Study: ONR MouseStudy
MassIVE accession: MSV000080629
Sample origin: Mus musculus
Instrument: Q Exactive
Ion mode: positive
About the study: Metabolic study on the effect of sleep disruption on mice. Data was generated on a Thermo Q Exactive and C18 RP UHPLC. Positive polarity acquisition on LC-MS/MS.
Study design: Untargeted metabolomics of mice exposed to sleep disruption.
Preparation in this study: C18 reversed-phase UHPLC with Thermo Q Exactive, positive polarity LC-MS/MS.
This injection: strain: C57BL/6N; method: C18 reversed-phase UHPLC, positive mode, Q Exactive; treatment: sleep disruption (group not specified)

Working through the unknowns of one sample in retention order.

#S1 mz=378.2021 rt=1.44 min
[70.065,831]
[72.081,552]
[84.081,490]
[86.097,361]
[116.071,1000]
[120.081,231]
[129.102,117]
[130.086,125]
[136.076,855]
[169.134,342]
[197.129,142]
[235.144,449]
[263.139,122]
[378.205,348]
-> [M+H]+ of C19H27N3O5; a weak lead is Val-Tyr-Pro, CC(C)C(N)C(=O)NC(Cc1ccc(O)cc1)C(=O)N1CCCC1C(=O)O or something close to it. Class: Carboxylic acids and derivatives. Confidence 0.52.
Peak assignments: 70.065 C4H8N+; 72.081 C4H10N+; 84.081 C5H10N+; 86.097 C5H12N+; 116.071 C5H10NO2+; 120.081 C8H10N+; 129.102 C6H13N2O+; 130.086 C6H12NO2+; 136.076 C8H10NO+; 169.134 C9H17N2O+; 197.129 C10H17N2O2+; 235.144 C13H19N2O2+; 263.139 C14H19N2O3+; 378.205 C19H28N3O5+ (precursor)
Candidates for C19H27N3O5 [M+H]+, with the chance of each: Val-Tyr-Pro, CC(C)C(N)C(=O)NC(Cc1ccc(O)cc1)C(=O)N1CCCC1C(=O)O 0.25; Tyr-Val-Pro, CC(C)C(NC(=O)C(N)Cc1ccc(O)cc1)C(=O)N1CCCC1C(=O)O 0.21; not listed 0.54

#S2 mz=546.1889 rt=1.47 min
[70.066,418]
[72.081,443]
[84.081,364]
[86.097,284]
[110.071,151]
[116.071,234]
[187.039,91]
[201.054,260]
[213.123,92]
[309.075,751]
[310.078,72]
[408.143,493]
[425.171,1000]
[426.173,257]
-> Small ions: 116.071 C5H10NO2+, 86.097 C5H12N+, 84.081 C5H10N+, 72.081 C4H10N+, 70.066 C4H8N+. Often a marker: 86.097 (leucine or isoleucine immonium), 84.081 (lysine or pipecolate immonium), 70.066 (proline immonium); isomers are possible. No formula scored well. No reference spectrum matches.

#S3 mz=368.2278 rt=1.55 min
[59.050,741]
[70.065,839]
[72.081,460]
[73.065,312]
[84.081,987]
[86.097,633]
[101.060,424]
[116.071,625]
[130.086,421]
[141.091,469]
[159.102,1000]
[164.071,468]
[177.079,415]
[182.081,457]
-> Ion formula probably C16H34NO8+. This spectrum alone may not be enough to confirm it. Confidence 0.65.
Peak assignments: 59.050 C3H7O+; 73.065 C4H9O+; 101.060 C5H9O2+; 141.091 C8H13O2+; 159.102 C8H15O3+; 164.071 C9H10NO2+; 177.079 C10H11NO2+•; 182.081 C9H12NO3+
